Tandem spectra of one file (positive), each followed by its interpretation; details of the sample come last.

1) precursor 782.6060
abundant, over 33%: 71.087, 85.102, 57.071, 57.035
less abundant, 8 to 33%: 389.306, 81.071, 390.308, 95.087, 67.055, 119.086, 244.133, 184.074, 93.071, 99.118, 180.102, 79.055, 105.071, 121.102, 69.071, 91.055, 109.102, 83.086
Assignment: Best ion formula, uncertain: C45H85NO7P+. Likely class: Glycerophospholipids. Eluted at 12.1 min.
Peak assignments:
  389.306 = C25H41O3+
  244.133 = C15H18NO2+
  184.074 = C5H15NO4P+
  180.102 = C10H14NO2+
  121.102 = C9H13+
  119.086 = C9H11+
  109.102 = C8H13+
  105.071 = C8H9+
  99.118 = C7H15+
  95.087 = C7H11+
  93.071 = C7H9+
  91.055 = C7H7+
  85.102 = C6H13+
  83.086 = C6H11+
  81.071 = C6H9+
  79.055 = C6H7+
  71.087 = C5H11+
  69.071 = C5H9+
  67.055 = C5H7+
  57.071 = C4H9+
  57.035 = C3H5O+

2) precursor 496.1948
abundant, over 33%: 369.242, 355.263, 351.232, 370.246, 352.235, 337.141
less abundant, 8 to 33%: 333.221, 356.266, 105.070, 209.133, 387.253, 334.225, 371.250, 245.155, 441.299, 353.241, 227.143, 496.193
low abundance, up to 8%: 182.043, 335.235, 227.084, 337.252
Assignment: Best ion formula, uncertain: C25H31NNaO8+. Another ion of the same compound would help confirm this. Much of the strong signal is not assigned to this ion. Eluted at 12.1 min.

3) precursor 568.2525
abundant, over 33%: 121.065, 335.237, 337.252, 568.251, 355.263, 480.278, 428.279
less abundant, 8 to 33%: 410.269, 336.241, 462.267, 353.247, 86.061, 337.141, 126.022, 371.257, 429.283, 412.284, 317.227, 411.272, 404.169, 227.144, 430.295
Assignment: Fragments with one fitting formula: 121.065 C8H9O+, 86.061 C4H8NO+. Eluted at 12.1 min.

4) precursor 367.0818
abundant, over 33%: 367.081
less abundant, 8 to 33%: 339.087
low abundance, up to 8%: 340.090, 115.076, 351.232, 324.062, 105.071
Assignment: Best ion formula, uncertain: C20H15O7+. Eluted at 12.1 min.
Peak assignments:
  367.081 = C20H15O7+ precursor
  339.087 = C19H15O6+ (CO lost)
  105.071 = C8H9+

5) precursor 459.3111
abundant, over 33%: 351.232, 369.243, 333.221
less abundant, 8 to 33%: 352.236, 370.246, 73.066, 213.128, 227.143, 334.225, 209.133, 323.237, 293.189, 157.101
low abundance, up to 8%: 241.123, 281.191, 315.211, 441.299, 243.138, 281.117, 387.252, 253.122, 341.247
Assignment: Best ion formula, uncertain: C28H43O5+. Much of the strong signal is not assigned to this ion. Eluted at 12.1 min.

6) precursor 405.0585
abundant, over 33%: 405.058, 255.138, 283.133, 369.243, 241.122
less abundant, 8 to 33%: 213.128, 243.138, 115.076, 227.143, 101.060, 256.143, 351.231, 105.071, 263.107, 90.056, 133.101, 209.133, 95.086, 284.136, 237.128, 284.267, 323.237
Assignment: Best ion formula, uncertain: C20H14NaO8+. A better scan would help confirm this. Much of the strong signal is not assigned to this ion. Eluted at 12.2 min.

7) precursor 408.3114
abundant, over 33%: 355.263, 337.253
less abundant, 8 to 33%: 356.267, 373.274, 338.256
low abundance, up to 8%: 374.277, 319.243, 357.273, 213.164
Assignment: [M+NH4]+ of C24H38O4; a weak lead is 7alpha-hydroxy-3-oxo-5beta-cholan-24-oate, CC(CCC(=O)O)C1CCC2C3C(O)CC4CC(=O)CCC4(C)C3CCC12C or something close to it. Likely class: Steroids and steroid derivatives. Eluted at 12.2 min.
Peak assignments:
  373.274 = C24H37O3+ (H2O + NH3 lost)
  355.263 = C24H35O2+ (2 H2O + NH3 lost)
  337.253 = C24H33O+ (H9NO3 lost)
  319.243 = C24H31+ (H11NO4 lost)
  213.164 = C16H21+
Candidates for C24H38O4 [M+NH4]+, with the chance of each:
  0.41 7alpha-hydroxy-3-oxo-5beta-cholan-24-oate, CC(CCC(=O)O)C1CCC2C3C(O)CC4CC(=O)CCC4(C)C3CCC12C
  0.24 12alpha-hydroxy-3-oxo-5beta-cholan-24-oate, CC(CCC(=O)O)C1CCC2C3CCC4CC(=O)CCC4(C)C3CC(O)C12C
  0.06 3beta-Hydroxy-11-oxo-5beta-cholan-24-oic Acid, CC(CCC(=O)O)C1CCC2C3CCC4CC(O)CCC4(C)C3C(=O)CC12C
  0.05 CC(CCC(=O)O)C1CCC2C3CC(=O)C4CC(O)CCC4(C)C3CCC12C
  0.24 not listed

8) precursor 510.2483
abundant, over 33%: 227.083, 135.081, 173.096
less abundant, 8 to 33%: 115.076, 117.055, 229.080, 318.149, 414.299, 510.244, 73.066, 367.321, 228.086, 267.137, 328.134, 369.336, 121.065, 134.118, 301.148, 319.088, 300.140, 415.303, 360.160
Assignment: Fragments with one fitting formula: 135.081 C9H11O+, 134.118 C6H16NO2+, 117.055 C5H9O3+, 115.076 C6H11O2+. Eluted at 12.2 min.

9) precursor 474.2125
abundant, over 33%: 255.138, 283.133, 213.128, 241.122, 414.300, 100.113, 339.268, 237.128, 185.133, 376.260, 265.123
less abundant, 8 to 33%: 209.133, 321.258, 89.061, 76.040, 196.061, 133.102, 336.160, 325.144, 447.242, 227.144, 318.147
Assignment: Likely formula C25H31NO8 ([M+H]+, ion C25H32NO8+). Eluted at 12.2 min.
Peak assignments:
  336.160 = C21H22NO3+
  325.144 = C20H21O4+
  318.147 = C18H22O5+•
  283.133 = C18H19O3+
  265.123 = C18H17O2+
  255.138 = C17H19O2+
  241.122 = C16H17O2+
  237.128 = C17H17O+
  227.144 = C16H19O+
  213.128 = C15H17O+
  209.133 = C16H17+
  196.061 = C9H10NO4+
  185.133 = C14H17+
  133.102 = C10H13+
  100.113 = C6H14N+
  89.061 = C4H9O2+
  76.040 = C2H6NO2+
Candidates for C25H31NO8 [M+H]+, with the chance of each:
  0.10 CC=C(C=C(C)C=C(C)C=CC=C(C)C(=O)C12OC1C(O)(CCOC(C)=O)NC2=O)C(=O)OC (in silico)
  0.90 not listed

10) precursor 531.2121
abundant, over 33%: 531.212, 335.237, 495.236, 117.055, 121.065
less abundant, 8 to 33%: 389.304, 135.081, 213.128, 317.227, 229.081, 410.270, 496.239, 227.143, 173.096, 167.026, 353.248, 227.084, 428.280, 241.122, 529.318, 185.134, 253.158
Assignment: Best ion formula, uncertain: C27H37ClNaO7+. Another ion of the same compound would help confirm this. Eluted at 12.2 min.
Peak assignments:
  531.212 = C27H37ClNaO7+ precursor
  495.236 = C27H36NaO7+ (HCl lost)
  317.227 = C24H29+
  253.158 = C12H26ClO3+
  241.122 = C10H22ClO4+
  213.128 = C15H17O+
  185.134 = C14H17+
  173.096 = C12H13O+
  167.026 = C9H8ClO+
  135.081 = C9H11O+
  121.065 = C8H9O+
  117.055 = C5H9O3+

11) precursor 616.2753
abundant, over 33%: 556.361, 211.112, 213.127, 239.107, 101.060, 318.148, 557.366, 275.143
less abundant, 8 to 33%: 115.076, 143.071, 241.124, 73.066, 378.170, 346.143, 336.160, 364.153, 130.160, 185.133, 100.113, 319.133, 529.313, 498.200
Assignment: Likely formula C32H41NO11 ([M+H]+, ion C32H42NO11+). Eluted at 12.2 min.
Peak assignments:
  498.200 = C23H32NO11+
  378.170 = C20H26O7+•
  364.153 = C19H24O7+•
  346.143 = C19H22O6+•
  336.160 = C21H22NO3+
  319.133 = C21H19O3+
  318.148 = C18H22O5+•
  275.143 = C20H19O+
  241.124 = C16H17O2+
  239.107 = C16H15O2+
  213.127 = C15H17O+
  211.112 = C15H15O+
  185.133 = C14H17+
  143.071 = C7H11O3+
  130.160 = C8H20N+
  115.076 = C6H11O2+
  101.060 = C5H9O2+
  100.113 = C6H14N+
  73.066 = C4H9O+

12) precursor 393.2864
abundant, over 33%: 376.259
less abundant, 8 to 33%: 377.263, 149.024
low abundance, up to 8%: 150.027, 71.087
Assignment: Best ion formula, uncertain: C21H37N4O3+. Eluted at 12.3 min.
Peak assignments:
  376.259 = C21H34N3O3+ (NH3 lost)
  149.024 = C8H5O3+
  71.087 = C5H11+
Candidates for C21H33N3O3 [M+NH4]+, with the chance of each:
  0.25 CC(C)(C)C(=O)Nc1cc(NC(=O)C(C)(C)C)cc(NC(=O)C(C)(C)C)c1
  0.75 not listed

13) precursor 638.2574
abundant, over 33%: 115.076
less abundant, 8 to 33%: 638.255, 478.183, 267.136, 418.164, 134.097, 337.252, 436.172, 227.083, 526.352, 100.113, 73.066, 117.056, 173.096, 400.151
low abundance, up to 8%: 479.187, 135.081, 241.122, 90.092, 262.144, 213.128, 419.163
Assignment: Likely formula C32H41NO11 ([M+Na]+, ion C32H41NNaO11+). Another ion of the same compound would help confirm this. Eluted at 12.3 min.
Peak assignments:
  638.255 = C32H41NNaO11+ precursor
  436.172 = C20H29NaO9+•
  418.164 = C23H25NNaO5+
  337.252 = C22H34NaO+
  267.136 = C16H20NaO2+
  262.144 = C15H20NO3+
  241.122 = C16H17O2+
  213.128 = C15H17O+
  173.096 = C12H13O+
  135.081 = C9H11O+
  134.097 = C9H12N+
  117.056 = C5H9O3+
  115.076 = C6H11O2+
  100.113 = C6H14N+
  90.092 = C4H12NO+
  73.066 = C4H9O+

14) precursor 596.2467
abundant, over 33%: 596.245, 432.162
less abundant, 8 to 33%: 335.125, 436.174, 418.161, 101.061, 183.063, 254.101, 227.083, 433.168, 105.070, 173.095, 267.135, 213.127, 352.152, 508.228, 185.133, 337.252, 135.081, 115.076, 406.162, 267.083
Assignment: Likely formula C30H39NO10 ([M+Na]+, ion C30H39NNaO10+). Another ion of the same compound would help confirm this. Eluted at 12.3 min.
Peak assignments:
  596.245 = C30H39NNaO10+ precursor
  436.174 = C23H27NNaO6+
  418.161 = C20H27NaO8+•
  337.252 = C22H34NaO+
  335.125 = C19H20NaO4+
  254.101 = C10H17NNaO5+
  213.127 = C15H17O+
  185.133 = C14H17+
  183.063 = C7H12NaO4+
  135.081 = C9H11O+
  115.076 = C6H11O2+
  105.070 = C8H9+
  101.061 = C5H9O2+

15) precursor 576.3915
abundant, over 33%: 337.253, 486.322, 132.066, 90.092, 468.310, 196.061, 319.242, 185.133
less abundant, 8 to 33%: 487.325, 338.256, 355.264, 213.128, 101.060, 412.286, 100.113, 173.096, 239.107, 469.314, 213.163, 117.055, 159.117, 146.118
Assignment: Fragments with one fitting formula: 132.066 C5H10NO3+, 117.055 C5H9O3+, 101.060 C5H9O2+, 100.113 C6H14N+, 90.092 C4H12NO+. Eluted at 12.3 min.

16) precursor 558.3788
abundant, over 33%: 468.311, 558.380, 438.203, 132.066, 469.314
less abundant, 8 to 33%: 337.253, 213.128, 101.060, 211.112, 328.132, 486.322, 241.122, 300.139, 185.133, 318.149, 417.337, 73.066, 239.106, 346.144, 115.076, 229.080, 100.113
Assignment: Fragments with one fitting formula: 132.066 C5H10NO3+, 115.076 C6H11O2+, 101.060 C5H9O2+, 100.113 C6H14N+. Eluted at 12.3 min.

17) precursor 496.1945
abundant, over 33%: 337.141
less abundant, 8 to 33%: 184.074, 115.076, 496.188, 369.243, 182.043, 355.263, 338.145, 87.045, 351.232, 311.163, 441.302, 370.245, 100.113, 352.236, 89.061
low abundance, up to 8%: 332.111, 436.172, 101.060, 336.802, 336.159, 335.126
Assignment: Likely formula C25H31NO8 ([M+Na]+, ion C25H31NNaO8+). Another ion of the same compound would help confirm this. Eluted at 12.3 min.
Peak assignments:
  337.141 = C19H22NaO4+
  336.159 = C19H23NNaO3+
  335.126 = C19H20NaO4+
  332.111 = C15H19NNaO6+
  311.163 = C18H24NaO3+
  184.074 = C10H11NNaO+
  182.043 = C6H9NNaO4+
  115.076 = C6H11O2+
  101.060 = C5H9O2+
  100.113 = C6H14N+
  89.061 = C4H9O2+
  87.045 = C4H7O2+

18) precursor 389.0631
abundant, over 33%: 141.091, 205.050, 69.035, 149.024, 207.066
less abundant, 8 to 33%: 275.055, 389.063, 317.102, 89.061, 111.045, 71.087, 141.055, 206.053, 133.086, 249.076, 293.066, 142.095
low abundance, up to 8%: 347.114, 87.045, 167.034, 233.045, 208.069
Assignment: Likely formula C17H18O8 ([M+K]+, ion C17H18KO8+). Eluted at 12.3 min.
Peak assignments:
  389.063 = C17H18KO8+ precursor
  293.066 = C14H13O7+ (C3H5KO lost)
  275.055 = C14H11O6+
  233.045 = C12H9O5+
  207.066 = C11H11O4+
  205.050 = C11H9O4+
  167.034 = C8H7O4+
  149.024 = C8H5O3+
  141.091 = C8H13O2+
  141.055 = C7H9O3+
  133.086 = C6H13O3+
  111.045 = C6H7O2+
  89.061 = C4H9O2+
  87.045 = C4H7O2+
  71.087 = C5H11+
  69.035 = C4H5O+

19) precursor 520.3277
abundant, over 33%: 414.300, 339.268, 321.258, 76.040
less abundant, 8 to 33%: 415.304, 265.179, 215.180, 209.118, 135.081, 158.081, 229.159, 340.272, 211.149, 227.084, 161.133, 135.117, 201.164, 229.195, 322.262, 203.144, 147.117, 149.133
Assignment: Likely formula C29H45NO7 ([M+H]+, ion C29H46NO7+). Eluted at 12.4 min.
Peak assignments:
  414.300 = C26H40NO3+
  339.268 = C24H35O+
  321.258 = C24H33+
  229.159 = C16H21O+
  215.180 = C16H23+
  211.149 = C16H19+
  209.118 = C12H17O3+
  203.144 = C14H19O+
  201.164 = C15H21+
  161.133 = C12H17+
  158.081 = C7H12NO3+
  149.133 = C11H17+
  147.117 = C11H15+
  135.117 = C10H15+
  135.081 = C9H11O+
  76.040 = C2H6NO2+
Candidates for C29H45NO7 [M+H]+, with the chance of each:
  0.10 CC(=O)C(=O)OC1CCC2(C)C(CCC3C2CC(O)C2(C)C(C(C)CCC(=O)NCC(=O)O)CCC32)C1 (in silico)
  0.90 not listed

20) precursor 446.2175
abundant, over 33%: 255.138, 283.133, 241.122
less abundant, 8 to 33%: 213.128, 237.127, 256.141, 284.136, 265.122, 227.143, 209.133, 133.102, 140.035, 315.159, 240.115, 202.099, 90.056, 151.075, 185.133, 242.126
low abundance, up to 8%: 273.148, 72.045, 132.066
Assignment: Likely formula C24H31NO7 ([M+H]+, ion C24H32NO7+). Eluted at 12.4 min.
Peak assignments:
  315.159 = C19H23O4+
  283.133 = C18H19O3+
  265.122 = C18H17O2+
  255.138 = C17H19O2+
  241.122 = C16H17O2+
  240.115 = C16H16O2+•
  237.127 = C17H17O+
  213.128 = C15H17O+
  209.133 = C16H17+
  202.099 = C13H14O2+•
  185.133 = C14H17+
  151.075 = C9H11O2+
  140.035 = C6H6NO3+
  133.102 = C10H13+
  132.066 = C5H10NO3+
  90.056 = C3H8NO2+
  72.045 = C3H6NO+

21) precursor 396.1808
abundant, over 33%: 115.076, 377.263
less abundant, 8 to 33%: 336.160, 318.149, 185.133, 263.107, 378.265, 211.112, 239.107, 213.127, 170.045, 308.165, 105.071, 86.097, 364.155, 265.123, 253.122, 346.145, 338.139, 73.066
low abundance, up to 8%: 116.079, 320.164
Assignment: Best ion formula, uncertain: C23H26NO5+. Eluted at 12.4 min.
Peak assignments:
  364.155 = C22H22NO4+ (CH4O lost)
  346.145 = C22H20NO3+ (CH6O2 lost)
  338.139 = C20H20NO4+ (C3H6O lost)
  336.160 = C21H22NO3+ (C2H4O2 lost)
  320.164 = C21H22NO2+ (C2H4O3 lost)
  318.149 = C21H20NO2+ (C2H6O3 lost)
  308.165 = C20H22NO2+ (C3H4O3 lost)
  265.123 = C18H17O2+
  263.107 = C18H15O2+
  239.107 = C16H15O2+
  213.127 = C15H17O+
  211.112 = C15H15O+
  185.133 = C14H17+
  170.045 = C7H8NO4+
  115.076 = C6H11O2+
  105.071 = C8H9+
  86.097 = C5H12N+
  73.066 = C4H9O+

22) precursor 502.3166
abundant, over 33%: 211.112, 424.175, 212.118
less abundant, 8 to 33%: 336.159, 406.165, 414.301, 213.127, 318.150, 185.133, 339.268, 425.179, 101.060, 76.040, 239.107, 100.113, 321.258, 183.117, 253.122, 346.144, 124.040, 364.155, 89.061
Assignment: Best ion formula, uncertain: C29H44NO6+. Another ion of the same compound would help confirm this. Eluted at 12.4 min.
Peak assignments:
  414.301 = C26H40NO3+ (C3H4O3 lost)
  336.159 = C18H24O6+•
  321.258 = C24H33+
  239.107 = C16H15O2+
  213.127 = C15H17O+
  211.112 = C15H15O+
  185.133 = C14H17+
  183.117 = C14H15+
  124.040 = C6H6NO2+
  101.060 = C5H9O2+
  100.113 = C6H14N+
  76.040 = C2H6NO2+

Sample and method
Organism: Fusarium fujikuroi
Acquired on: Q Exactive
Study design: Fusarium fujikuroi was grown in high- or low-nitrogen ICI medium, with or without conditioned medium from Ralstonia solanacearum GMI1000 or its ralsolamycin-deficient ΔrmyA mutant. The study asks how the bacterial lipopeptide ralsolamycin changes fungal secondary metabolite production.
Medium: low-nitrogen ICI medium (6 mM NH4NO3)
Treatment: conditioned medium of R. solanacearum ΔrmyA mutant (no ralsolamycin)
Material: culture extract
Title: Fusarium
Tags: Co-Culture 10% ICI 100% ICI
